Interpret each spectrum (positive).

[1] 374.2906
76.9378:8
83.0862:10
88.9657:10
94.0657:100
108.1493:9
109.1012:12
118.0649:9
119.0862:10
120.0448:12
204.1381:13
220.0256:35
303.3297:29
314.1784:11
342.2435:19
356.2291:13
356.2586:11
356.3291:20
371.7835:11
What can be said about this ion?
Best ion formula, uncertain: C20H40NO5+. This scan alone may not settle the call. Estimated probability 0.70. tR 748 s.
Structure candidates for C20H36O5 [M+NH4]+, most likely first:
- PGF1alpha (LMFA03010137), CCCCCC(O)C=CC1C(O)CC(O)C1CCCCCCC(=O)O (0.28)
- not listed (0.72)

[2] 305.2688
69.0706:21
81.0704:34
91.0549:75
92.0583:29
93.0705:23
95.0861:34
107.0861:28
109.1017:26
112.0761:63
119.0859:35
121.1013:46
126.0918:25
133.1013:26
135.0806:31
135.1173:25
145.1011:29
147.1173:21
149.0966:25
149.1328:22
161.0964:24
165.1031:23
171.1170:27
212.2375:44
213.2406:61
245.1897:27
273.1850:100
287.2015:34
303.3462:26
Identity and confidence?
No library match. Formula: undetermined. By mass alone: 95.0861 C7H11+, 93.0705 C7H9+, 91.0549 C7H7+, 81.0704 C6H9+. Often a marker: 91.0549 (benzyl or tropylium); isomers are possible. tR 749 s.

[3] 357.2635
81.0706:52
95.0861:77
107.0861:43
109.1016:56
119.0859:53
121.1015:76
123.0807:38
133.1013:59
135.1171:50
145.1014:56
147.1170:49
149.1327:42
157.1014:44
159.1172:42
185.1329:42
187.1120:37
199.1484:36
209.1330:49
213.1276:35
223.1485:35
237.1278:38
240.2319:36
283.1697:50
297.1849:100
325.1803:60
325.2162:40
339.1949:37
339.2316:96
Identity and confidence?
Best ion formula, uncertain: C20H37O5+. Estimated probability 0.83. tR 750 s.
Structure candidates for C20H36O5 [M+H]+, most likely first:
- Lagochilin, CC1CCC2C(C)(CO)C(O)CCC2(C)C12CCC(CO)(CCO)O2 (0.20)
- not listed (0.80)

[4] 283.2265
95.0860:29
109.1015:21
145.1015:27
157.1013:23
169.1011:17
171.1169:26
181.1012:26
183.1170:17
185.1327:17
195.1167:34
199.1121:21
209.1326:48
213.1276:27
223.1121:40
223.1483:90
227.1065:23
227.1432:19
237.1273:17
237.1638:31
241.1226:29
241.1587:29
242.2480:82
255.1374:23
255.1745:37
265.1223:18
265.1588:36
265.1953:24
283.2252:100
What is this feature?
Best ion formula, uncertain: C17H31O3+. This scan alone may not settle the call. tR 753 s.

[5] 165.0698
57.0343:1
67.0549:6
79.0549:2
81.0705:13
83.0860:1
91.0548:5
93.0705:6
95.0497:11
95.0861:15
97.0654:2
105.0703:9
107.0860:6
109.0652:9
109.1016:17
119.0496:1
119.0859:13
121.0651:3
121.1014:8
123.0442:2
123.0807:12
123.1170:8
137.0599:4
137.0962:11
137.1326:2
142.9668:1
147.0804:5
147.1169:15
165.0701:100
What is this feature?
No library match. Formula: undetermined. By mass alone: 91.0548 C7H7+, 83.0860 C6H11+. Often a marker: 91.0548 (benzyl or tropylium); isomers are possible. tR 754 s.

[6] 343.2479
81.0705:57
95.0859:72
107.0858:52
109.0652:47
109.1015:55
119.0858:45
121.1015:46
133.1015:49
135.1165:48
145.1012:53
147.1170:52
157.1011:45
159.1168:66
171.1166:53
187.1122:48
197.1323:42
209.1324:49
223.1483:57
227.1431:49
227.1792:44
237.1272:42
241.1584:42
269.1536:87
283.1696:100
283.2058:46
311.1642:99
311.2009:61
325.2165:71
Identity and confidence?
Best ion formula, uncertain: C19H35O5+. This scan alone may not settle the call. Estimated probability 0.78. tR 754 s.

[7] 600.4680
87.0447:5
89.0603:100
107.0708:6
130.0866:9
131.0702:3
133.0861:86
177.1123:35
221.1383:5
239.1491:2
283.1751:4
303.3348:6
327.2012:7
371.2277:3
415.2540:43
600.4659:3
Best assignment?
[M+NH4]+ of C30H62O10; probably Polidocanol, CCCCCCCCCCCCOCCOCCOCCOCCOCCOCCOCCOCCOCCO or a near isomer. Estimated probability 0.71. tR 755 s.
Structure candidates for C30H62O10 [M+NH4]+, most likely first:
- Polidocanol, CCCCCCCCCCCCOCCOCCOCCOCCOCCOCCOCCOCCOCCO (0.71)
- not listed (0.29)

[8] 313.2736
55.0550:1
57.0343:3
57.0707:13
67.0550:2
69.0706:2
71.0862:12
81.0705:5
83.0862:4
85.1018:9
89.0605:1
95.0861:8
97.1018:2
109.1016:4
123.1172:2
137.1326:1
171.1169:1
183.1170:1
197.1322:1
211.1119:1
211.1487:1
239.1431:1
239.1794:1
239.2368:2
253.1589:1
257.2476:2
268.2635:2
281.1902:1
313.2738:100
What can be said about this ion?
Likely the lipid MG 16:0 (C19H38O4, [M+H-H2O]+). Estimated probability 0.83. tR 757 s.

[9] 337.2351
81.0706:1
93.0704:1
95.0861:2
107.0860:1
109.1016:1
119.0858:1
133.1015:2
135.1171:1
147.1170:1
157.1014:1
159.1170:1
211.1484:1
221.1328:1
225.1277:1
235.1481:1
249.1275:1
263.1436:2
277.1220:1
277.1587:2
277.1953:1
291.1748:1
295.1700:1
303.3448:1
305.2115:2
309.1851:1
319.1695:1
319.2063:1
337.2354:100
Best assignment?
Best ion formula, uncertain: C18H34NaO4+. This ion alone may not settle the call. tR 758 s.

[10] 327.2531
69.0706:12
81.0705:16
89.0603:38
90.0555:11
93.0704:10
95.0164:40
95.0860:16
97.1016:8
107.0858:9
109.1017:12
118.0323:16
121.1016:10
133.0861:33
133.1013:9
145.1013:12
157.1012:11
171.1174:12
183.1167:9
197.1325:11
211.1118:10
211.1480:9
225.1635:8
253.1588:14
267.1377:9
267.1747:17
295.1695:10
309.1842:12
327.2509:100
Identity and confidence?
Best ion formula, uncertain: C19H35O4+. Estimated probability 0.78. tR 759 s.

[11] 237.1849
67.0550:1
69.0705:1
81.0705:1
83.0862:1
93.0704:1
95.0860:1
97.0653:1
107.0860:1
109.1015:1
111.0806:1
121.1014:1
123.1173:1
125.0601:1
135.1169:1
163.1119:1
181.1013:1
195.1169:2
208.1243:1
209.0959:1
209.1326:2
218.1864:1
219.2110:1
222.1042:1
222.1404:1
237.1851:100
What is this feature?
Ion C15H25O2+, likely [M+H]+ of C15H24O2; structure open. Estimated probability 0.77. tR 760 s.

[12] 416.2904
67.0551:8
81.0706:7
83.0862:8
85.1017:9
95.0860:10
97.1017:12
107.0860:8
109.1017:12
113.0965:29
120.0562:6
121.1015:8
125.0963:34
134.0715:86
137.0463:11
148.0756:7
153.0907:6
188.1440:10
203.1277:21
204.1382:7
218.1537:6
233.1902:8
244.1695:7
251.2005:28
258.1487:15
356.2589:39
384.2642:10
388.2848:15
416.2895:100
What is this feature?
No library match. Tentative formulas, best first: C24H38N3O3+, score 0.19. Mass differences fit CH4O to 384.2642. By mass alone: 137.0463 C5H5N4O+, 134.0715 C7H8N3+, 125.0963 C8H13O+, 113.0965 C7H13O+, 109.1017 C8H13+, 97.1017 C7H13+, 95.0860 C7H11+, 85.1017 C6H13+. tR 760 s.

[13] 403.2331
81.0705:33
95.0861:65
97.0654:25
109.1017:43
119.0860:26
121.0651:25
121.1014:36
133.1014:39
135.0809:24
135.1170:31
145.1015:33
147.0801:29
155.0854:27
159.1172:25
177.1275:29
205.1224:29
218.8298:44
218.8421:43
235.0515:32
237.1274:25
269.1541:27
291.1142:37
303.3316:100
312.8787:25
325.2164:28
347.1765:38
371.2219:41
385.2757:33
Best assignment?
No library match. Formula: undetermined. By mass alone: 145.1015 C11H13+, 135.1170 C10H15+, 133.1014 C10H13+, 121.1014 C9H13+, 119.0860 C9H11+, 109.1017 C8H13+, 95.0861 C7H11+, 81.0705 C6H9+. tR 763 s.

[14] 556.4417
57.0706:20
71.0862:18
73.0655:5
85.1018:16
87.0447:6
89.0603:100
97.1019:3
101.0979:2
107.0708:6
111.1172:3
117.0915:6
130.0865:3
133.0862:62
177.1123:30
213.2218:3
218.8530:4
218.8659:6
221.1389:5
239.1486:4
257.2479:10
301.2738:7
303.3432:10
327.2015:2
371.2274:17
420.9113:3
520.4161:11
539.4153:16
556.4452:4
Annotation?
[M+NH4]+ of C28H58O9; a weak lead is Octaethylene glycol monododecyl ether, CCCCCCCCCCCCOCCOCCOCCOCCOCCOCCOCCOCCO or something close to it. Likely class: Organooxygen compounds. Estimated probability 0.56. tR 764 s.
Structure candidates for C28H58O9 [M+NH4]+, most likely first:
- Octaethylene glycol monododecyl ether, CCCCCCCCCCCCOCCOCCOCCOCCOCCOCCOCCOCCO (0.56)
- not listed (0.44)

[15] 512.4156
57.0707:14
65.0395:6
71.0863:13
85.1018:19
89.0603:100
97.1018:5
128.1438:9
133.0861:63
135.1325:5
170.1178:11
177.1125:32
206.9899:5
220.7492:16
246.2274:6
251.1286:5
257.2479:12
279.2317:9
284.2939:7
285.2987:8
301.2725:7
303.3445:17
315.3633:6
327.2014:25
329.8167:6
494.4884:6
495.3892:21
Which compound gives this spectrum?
[M+NH4]+ of C26H54O8; a weak lead is Dodecylheptaglycol, CCCCCCCCCCCCOCCOCCOCCOCCOCCOCCOCCO or something close to it. Likely class: Organooxygen compounds. Estimated probability 0.64. tR 766 s.
Structure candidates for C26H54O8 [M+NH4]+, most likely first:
- Dodecylheptaglycol, CCCCCCCCCCCCOCCOCCOCCOCCOCCOCCOCCO (0.64)
- not listed (0.36)

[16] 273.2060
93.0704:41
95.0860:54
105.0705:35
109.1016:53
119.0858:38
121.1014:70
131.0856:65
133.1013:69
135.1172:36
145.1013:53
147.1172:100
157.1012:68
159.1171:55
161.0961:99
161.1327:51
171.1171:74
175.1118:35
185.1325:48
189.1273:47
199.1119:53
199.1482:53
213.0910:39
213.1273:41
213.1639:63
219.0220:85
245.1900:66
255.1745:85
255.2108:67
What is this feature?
Best ion formula, uncertain: C15H29O4+. Estimated probability 0.59. tR 770 s.
Structure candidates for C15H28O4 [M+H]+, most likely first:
- guaiane-3,10,11,12-tetraol, CC1C(O)CC2C1CC(C(C)(O)CO)CCC2(C)O (0.10)
- 2alpha-hydroxyxylaranol B, CC1CC(O)C2C1CC(C(C)(O)CO)CCC2(C)O (0.05)
- eudesmantetraol, CC(O)(CO)C1CCC2(C)CCCC(C)(O)C2C1O (0.05)
- not listed (0.80)

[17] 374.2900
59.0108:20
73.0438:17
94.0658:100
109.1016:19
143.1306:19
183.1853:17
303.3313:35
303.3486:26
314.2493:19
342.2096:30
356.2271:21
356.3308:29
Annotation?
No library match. Formula: undetermined. By mass alone: 109.1016 C8H13+, 94.0658 C6H8N+. tR 770 s.

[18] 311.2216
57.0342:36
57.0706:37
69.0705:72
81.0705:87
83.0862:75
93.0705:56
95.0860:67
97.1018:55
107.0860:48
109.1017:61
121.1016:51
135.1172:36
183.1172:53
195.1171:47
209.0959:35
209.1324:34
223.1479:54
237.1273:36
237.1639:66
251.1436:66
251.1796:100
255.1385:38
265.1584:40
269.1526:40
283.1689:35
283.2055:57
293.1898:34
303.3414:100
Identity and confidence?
Best ion formula, uncertain: C18H31O4+. This scan alone may not settle the call. Estimated probability 0.89. tR 771 s.

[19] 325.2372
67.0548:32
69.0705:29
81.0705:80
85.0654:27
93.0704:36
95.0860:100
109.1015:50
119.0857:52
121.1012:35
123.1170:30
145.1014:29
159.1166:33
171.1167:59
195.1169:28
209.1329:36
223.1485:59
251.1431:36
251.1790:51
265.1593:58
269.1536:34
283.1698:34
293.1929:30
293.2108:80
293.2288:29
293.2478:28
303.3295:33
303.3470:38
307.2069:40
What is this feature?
Best ion formula, uncertain: C19H33O4+. Estimated probability 0.79. tR 771 s.

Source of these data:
Listed for the study as a whole: Synechococcus, environmental samples
Acquired on: Orbitrap QExactive HF
Preparation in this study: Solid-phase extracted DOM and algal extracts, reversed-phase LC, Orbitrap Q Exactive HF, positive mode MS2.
Material: mixture of algal extract and marine DOM
Data set: DOM Interlab-LCMS 2021 - lab15
MassIVE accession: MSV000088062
